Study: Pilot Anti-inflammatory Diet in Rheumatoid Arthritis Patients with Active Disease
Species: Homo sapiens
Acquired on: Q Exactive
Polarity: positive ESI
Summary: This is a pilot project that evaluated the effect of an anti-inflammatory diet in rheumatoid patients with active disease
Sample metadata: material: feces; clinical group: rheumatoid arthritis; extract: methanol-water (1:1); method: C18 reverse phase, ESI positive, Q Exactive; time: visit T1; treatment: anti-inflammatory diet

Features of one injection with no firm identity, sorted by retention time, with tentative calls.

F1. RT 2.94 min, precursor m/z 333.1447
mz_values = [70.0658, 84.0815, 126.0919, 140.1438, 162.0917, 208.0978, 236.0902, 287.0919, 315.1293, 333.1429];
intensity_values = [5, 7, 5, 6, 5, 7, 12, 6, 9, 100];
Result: Fragments with one fitting formula: 126.0919 C7H12NO+, 84.0815 C5H10N+, 70.0658 C4H8N+.

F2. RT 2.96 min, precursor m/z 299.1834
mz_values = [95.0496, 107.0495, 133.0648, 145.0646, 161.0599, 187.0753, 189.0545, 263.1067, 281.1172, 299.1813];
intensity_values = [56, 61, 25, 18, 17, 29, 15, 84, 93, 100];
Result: Fragments with one fitting formula: 95.0496 C6H7O+.

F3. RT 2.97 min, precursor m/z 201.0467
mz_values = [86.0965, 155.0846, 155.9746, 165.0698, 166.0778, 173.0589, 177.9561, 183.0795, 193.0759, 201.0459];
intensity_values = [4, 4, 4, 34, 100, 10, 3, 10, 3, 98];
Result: Ion formula probably C13H10Cl+. The call may need more than this one scan.
Chance of each structure for C13H11ClO [M+H-H2O]+: 4-Chlorobenzhydrol, OC(c1ccccc1)c1ccc(Cl)cc1 (0.39); not listed (0.61)
Fragment ions: 201.0459 = precursor; 166.0778 = C13H10+•; 165.0698 = C13H9+ loss of HCl
